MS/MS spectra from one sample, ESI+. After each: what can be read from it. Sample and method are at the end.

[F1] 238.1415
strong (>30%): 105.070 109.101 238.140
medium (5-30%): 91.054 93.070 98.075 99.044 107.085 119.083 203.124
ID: By mass alone: 109.101 C8H13+, 99.044 C5H7O2+. Eluted at 458 s.

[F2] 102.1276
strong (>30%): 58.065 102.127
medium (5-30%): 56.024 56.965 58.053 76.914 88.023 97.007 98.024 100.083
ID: C6H16N+; most likely C6H15N as [M+H]+. No structure assigned. Eluted at 451 s.

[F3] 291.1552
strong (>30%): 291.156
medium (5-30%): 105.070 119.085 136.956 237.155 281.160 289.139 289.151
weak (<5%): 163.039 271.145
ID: Ion formula probably C15H24NaO4+. This scan alone may not settle the call. Eluted at 460 s.

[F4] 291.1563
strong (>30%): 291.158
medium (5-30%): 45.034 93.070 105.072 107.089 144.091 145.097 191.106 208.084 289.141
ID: Ion formula probably C15H24NaO4+. Eluted at 456 s.

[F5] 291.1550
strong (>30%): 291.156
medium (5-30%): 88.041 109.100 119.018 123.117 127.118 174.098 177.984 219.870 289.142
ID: Ion formula probably C15H24NaO4+. This scan alone may not settle the call. Eluted at 454 s.

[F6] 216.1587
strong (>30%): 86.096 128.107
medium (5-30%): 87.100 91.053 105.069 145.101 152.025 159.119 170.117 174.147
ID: Tentatively Ethyl 3-(N-butylacetamido)propionate, CCCCN(CCC(=O)OCC)C(C)=O (C11H21NO3, [M+H]+). Class: Carboxylic acids and derivatives. This scan alone may not settle the call. (p = 0.57). Eluted at 455 s.
Assigned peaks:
86.096 C5H12N+
91.053 C7H7+
105.069 C8H9+
128.107 C7H14NO+
145.101 C11H13+
170.117 C9H16NO2+
Ranked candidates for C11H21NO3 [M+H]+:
Ethyl 3-(N-butylacetamido)propionate, CCCCN(CCC(=O)OCC)C(C)=O: 57%
other: 43%

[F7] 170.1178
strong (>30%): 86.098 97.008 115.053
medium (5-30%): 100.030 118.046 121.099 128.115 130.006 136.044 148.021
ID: Ion formula C9H16NO2+; adduct and structure open. Possibly formed in the source. Much of the strong signal is not assigned to this ion. Eluted at 459 s.

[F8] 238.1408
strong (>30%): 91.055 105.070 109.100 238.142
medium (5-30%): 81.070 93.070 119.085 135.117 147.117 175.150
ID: Tentatively Ethyl 3-(N-butylacetamido)propionate, CCCCN(CCC(=O)OCC)C(C)=O (C11H21NO3, [M+Na]+). Another ion of the same compound would help confirm this. (p = 0.54). Eluted at 457 s.
Assigned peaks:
81.070 C6H9+
91.055 C7H7+
93.070 C7H9+
105.070 C8H9+
109.100 C8H13+
119.085 C9H11+
135.117 C10H15+
147.117 C11H15+
238.142 precursor

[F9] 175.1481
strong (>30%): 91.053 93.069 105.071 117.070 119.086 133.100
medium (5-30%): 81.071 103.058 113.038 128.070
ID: Precursor loses C3H6 to 133.100, C4H8 to 119.086. By mass alone: 119.086 C9H11+, 117.070 C9H9+, 93.069 C7H9+. Eluted at 453 s.

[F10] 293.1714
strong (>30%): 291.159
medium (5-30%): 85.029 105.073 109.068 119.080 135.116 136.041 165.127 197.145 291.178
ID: By mass alone: 165.127 C11H17O+, 135.116 C10H15+. Eluted at 457 s.

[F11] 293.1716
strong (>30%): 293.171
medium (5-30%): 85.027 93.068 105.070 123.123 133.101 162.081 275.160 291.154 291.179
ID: Unknown. Eluted at 458 s.

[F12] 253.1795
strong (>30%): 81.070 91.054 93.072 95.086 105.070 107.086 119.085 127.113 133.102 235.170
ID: Ion formula C15H25O3+; adduct and structure open. Eluted at 458 s.

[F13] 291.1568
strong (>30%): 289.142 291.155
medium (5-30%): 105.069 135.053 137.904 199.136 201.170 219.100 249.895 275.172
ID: By mass alone: 105.069 C8H9+. Candidate ion formulas, none certain: C16H20N4Na+ (score 0.35, explains 22%). Eluted at 459 s.

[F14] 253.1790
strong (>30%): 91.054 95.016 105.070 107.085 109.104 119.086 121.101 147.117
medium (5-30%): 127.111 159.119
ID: Ion formula C15H25O3+; adduct and structure open. Eluted at 460 s.

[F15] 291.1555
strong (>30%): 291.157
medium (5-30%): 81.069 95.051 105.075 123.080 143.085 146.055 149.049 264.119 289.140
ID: Ion formula probably C15H24NaO4+. Eluted at 454 s.

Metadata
Organism or sample type: Dictyotales
Instrument: UHPLC-ESI-MS qTof
Preparation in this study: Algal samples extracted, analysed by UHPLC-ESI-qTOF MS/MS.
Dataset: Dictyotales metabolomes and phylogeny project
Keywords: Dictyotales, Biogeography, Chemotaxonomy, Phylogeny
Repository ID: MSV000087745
